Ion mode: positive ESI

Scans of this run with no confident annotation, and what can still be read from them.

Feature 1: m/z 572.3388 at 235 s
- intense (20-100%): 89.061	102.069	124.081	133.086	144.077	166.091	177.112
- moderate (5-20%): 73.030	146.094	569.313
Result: By mass alone: 144.077 C5H10N3O2+, 89.061 C4H9O2+. Possible markers: 89.061 (polyethylene glycol unit).

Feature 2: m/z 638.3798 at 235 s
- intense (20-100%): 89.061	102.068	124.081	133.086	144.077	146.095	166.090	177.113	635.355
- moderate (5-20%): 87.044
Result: By mass alone: 144.077 C5H10N3O2+, 89.061 C4H9O2+, 87.044 C4H7O2+. Possible markers: 89.061 (polyethylene glycol unit).

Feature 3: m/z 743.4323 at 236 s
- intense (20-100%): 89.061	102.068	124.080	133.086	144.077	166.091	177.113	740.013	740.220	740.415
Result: By mass alone: 144.077 C5H10N3O2+.

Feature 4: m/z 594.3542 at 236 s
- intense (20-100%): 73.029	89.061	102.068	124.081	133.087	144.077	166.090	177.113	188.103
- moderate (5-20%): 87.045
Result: By mass alone: 144.077 C5H10N3O2+, 133.087 C6H13O3+, 89.061 C4H9O2+, 87.045 C4H7O2+, 73.029 C3H5O2+. Possible markers: 133.087 (polyethylene glycol unit), 89.061 (polyethylene glycol unit).

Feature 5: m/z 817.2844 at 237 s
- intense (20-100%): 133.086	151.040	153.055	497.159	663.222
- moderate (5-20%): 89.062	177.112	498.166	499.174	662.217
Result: No annotation.

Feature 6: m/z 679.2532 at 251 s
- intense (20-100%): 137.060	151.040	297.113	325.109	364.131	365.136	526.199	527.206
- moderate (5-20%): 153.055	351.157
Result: Candidate ion formulas, none certain: C33H44O13P+, score 0.66; C28H43N2O17+, score 0.09. Top candidate: [M+H]+ of C33H43O13P. If C33H44O13P+: main product ions: 527.206 C25H36O10P+, 351.157 C15H28O7P+, 325.109 C19H17O5+, 153.055 C8H9O3+, 151.040 C8H7O3+, 137.060 C8H9O2+.

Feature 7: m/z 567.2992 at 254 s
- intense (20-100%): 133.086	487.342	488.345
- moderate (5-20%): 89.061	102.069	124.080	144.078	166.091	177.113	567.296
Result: Mass differences fit SO3 to 487.342.

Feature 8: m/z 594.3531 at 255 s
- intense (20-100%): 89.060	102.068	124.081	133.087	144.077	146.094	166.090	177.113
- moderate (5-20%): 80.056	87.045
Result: By mass alone: 144.077 C5H10N3O2+, 133.087 C6H13O3+, 89.060 C4H9O2+, 87.045 C4H7O2+. Possible markers: 133.087 (polyethylene glycol unit), 89.060 (polyethylene glycol unit).

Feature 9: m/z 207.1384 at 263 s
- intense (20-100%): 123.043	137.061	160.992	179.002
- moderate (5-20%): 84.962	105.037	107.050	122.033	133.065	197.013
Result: By mass alone: 137.061 C8H9O2+, 107.050 C7H7O+.

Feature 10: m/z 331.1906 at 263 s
- intense (20-100%): 133.065 [C9H9O+]	137.060 [C8H9O2+]
- moderate (5-20%): 122.037	138.064	175.113 [C12H15O+]
- faint (0-5%): 121.067	123.043	296.297
Result: Likely dihydroguaiaretic acid, COc1cc(CC(C)C(C)Cc2ccc(O)c(OC)c2)ccc1O (C20H26O4, [M+H]+). Class: Dibenzylbutane lignans. (p = 0.72).
Ranked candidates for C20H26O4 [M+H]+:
  dihydroguaiaretic acid, COc1cc(CC(C)C(C)Cc2ccc(O)c(OC)c2)ccc1O, p=0.72
  none of these, p=0.28

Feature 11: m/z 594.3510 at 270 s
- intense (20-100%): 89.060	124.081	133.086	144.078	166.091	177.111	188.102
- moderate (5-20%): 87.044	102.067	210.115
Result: By mass alone: 89.060 C4H9O2+, 87.044 C4H7O2+. Possible markers: 89.060 (polyethylene glycol unit).

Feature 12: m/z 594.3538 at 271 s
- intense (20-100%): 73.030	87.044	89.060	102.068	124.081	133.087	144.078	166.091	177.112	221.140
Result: By mass alone: 133.087 C6H13O3+, 89.060 C4H9O2+, 87.044 C4H7O2+. Possible markers: 133.087 (polyethylene glycol unit), 89.060 (polyethylene glycol unit).

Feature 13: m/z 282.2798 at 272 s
- intense (20-100%): 156.890	252.269 [C17H34N+ loss of CH2O]	264.269 [C18H34N+ loss of H2O]	282.280 [C18H36NO+ precursor]
- moderate (5-20%): 79.055 [C6H7+]	81.070 [C6H9+]	95.086 [C7H11+]	190.874	192.911	200.869
Result: Ion formula C18H36NO+; adduct and structure open. (p = 0.99)

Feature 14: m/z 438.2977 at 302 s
- intense (20-100%): 266.286 [C18H36N+]	284.297 [C18H38NO+]
- moderate (5-20%): 130.096	155.012 [C3H8O5P+]	175.120	267.289	364.259	380.319	422.335	438.294
Result: Likely the lipid LPE O-16:1 (C21H44NO6P, [M+H]+). A better scan would help confirm this. (p = 0.83)

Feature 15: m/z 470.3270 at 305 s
- intense (20-100%): 85.029 [C4H5O2+]	144.103 [C7H14NO2+]	470.327 [C29H44NO4+ precursor]
- moderate (5-20%): 91.055 [C7H7+]	105.070 [C8H9+]	117.072	131.086 [C10H11+]	133.101 [C10H13+]	145.101 [C11H13+]	183.064
Result: A weak lead: CAR 22:7, C29H43NO4, [M+H]+. (p = 0.71)

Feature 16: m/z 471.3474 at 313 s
- intense (20-100%): 471.347 [C30H47O4+ precursor]
- moderate (5-20%): 135.117 [C10H15+]	175.149 [C13H19+]	189.165 [C14H21+]	217.159 [C15H21O+]	235.170 [C15H23O2+]	317.212 [C20H29O3+]
- faint (0-5%): 149.097 [C10H13O+]	407.332 [C29H43O+ loss of CH2O2 + H2O]	425.343 [C29H45O2+ loss of CH2O2]
Result: Likely enoxolone, CC1(C(=O)O)CCC2(C)CCC3(C)C(=CC(=O)C4C5(C)CCC(O)C(C)(C)C5CCC43C)C2C1 (C30H46O4, [M+H]+). (p = 0.86).
Ranked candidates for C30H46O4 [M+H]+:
  enoxolone, CC1(C(=O)O)CCC2(C)CCC3(C)C(=CC(=O)C4C5(C)CCC(O)C(C)(C)C5CCC43C)C2C1, p=0.86
  none of these, p=0.14

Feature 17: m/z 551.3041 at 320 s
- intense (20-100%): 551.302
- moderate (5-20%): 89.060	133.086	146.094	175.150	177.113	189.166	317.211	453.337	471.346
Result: By mass alone: 89.060 C4H9O2+. Possible markers: 89.060 (polyethylene glycol unit).

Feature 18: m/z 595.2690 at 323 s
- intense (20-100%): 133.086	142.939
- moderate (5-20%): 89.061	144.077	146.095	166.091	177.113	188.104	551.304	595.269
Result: By mass alone: 144.077 C5H10N3O2+, 89.061 C4H9O2+. Possible markers: 89.061 (polyethylene glycol unit).

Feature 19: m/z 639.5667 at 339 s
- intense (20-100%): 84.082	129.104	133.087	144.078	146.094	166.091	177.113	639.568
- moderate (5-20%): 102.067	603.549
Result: Ion formula C38H75N2O5+; adduct and structure open. A better scan would help confirm this.

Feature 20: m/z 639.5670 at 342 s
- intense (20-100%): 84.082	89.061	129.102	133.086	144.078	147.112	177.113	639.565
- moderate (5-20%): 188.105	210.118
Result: By mass alone: 84.082 C5H10N+. Possible markers: 84.082 (lysine or pipecolate immonium).

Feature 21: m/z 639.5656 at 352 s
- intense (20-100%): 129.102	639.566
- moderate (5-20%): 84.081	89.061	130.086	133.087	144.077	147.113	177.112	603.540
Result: By mass alone: 144.077 C5H10N3O2+, 133.087 C6H13O3+, 89.061 C4H9O2+, 84.081 C5H10N+. Possible markers: 133.087 (polyethylene glycol unit), 89.061 (polyethylene glycol unit), 84.081 (lysine or pipecolate immonium).

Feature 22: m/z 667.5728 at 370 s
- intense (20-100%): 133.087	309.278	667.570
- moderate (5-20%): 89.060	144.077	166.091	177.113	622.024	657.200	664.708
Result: By mass alone: 144.077 C5H10N3O2+, 133.087 C6H13O3+, 89.060 C4H9O2+. Possible markers: 133.087 (polyethylene glycol unit), 89.060 (polyethylene glycol unit).

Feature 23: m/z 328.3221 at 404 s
- intense (20-100%): 95.087 [C7H11+]	310.312 [C20H40NO+ loss of H2O]	311.296 [C20H39O2+ loss of NH3]
- moderate (5-20%): 62.062	67.055 [C5H7+]	71.087 [C5H11+]	81.071 [C6H9+]	85.103	109.101 [C8H13+]	312.299
Result: Likely NAE 18:0, CCCCCCCCCCCCCCCCCC(=O)NCCO or a close isomer (C20H41NO2, [M+H]+). Class: Organonitrogen compounds. (p = 0.79).
Ranked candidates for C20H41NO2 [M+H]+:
  NAE 18:0, CCCCCCCCCCCCCCCCCC(=O)NCCO, p=0.79
  none of these, p=0.21

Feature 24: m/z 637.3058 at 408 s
- intense (20-100%): 337.025 [C11H15O8P2+]	393.087 [C15H23O8P2+]	525.180 [C25H35O8P2+]	581.243 [C29H43O8P2+ loss of C4H8]	582.247	637.306 [C33H51O8P2+ precursor]
- moderate (5-20%): 147.117 [C11H15+]	469.118 [C21H27O8P2+]	526.185	583.248
Result: Tentative composition C33H51O8P2+. (p = 0.58)

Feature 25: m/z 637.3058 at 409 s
- intense (20-100%): 337.025 [C11H15O8P2+]	393.087 [C15H23O8P2+]	525.181 [C25H35O8P2+]	581.243 [C29H43O8P2+ loss of C4H8]	582.247	637.305 [C33H51O8P2+ precursor]
- moderate (5-20%): 147.117 [C11H15+]	394.090	469.118 [C21H27O8P2+]	526.184
Result: Tentative composition C33H51O8P2+. (p = 0.58)

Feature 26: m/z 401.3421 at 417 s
- intense (20-100%): 137.060 [C8H9O2+]	177.090
- moderate (5-20%): 117.960	138.063	163.076 [C10H11O2+]	177.003	191.108 [C12H15O2+]	192.999	311.294
- faint (0-5%): 120.966
Result: Tentative composition C27H45O2+. A better scan would help confirm this. (p = 0.78).
Ranked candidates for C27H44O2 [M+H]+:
  2,8-dimethyl-2-(4,8,12-trimethyltridecyl)chromen-6-ol, Cc1cc(O)cc2c1OC(C)(CCCC(C)CCCC(C)CCCC(C)C)C=C2, p=0.11
  CC(C)=CCCC(C)CCCC(C)CCCC1(C)CCc2cc(O)cc(C)c2O1, p=0.04
  none of these, p=0.85

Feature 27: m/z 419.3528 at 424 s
- intense (20-100%): 137.061 [C8H9O2+]	177.092 [C11H13O2+]	191.106
- moderate (5-20%): 138.063	153.056 [C8H9O3+]	163.075 [C10H11O2+]	178.097
- faint (0-5%): 149.098	164.078	355.193
Result: Tentative composition C27H47O3+. This ion alone may not settle the call. (p = 0.60)

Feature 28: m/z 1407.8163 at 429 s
- intense (20-100%): 204.088 [C8H14NO5+]	366.142 [C14H24NO10+]	512.199 [C20H34NO14+]	572.527	573.527
- moderate (5-20%): 138.054	168.064	350.147 [C14H24NO9+]	513.203	554.512
Result: Likely formula C66H122N2O29 ([M+H]+, ion C66H123N2O29+). Class: Sphingolipids. (p = 0.83)

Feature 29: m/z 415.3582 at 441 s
- intense (20-100%): 151.076 [C9H11O2+]	191.107 [C12H15O2+]
- moderate (5-20%): 152.081	177.090	177.131	205.123 [C13H17O2+]
- faint (0-5%): 135.081 [C9H11O+]
Result: Tentative composition C28H47O2+. Class: Prenol lipids. (p = 0.87).
Ranked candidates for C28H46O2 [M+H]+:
  CC(C)=CCCC(C)CCCC(C)CCCC1(C)CCc2cc(O)c(C)c(C)c2O1, p=0.28
  CC(C)=CCCC(C)CCCC(C)CCCC1(C)CCc2c(C)c(O)cc(C)c2O1, p=0.13
  none of these, p=0.59

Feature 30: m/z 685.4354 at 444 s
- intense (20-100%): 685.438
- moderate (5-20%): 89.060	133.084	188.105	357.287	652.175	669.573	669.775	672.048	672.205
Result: Tentative composition C42H63NaO4P+. This ion alone may not settle the call.
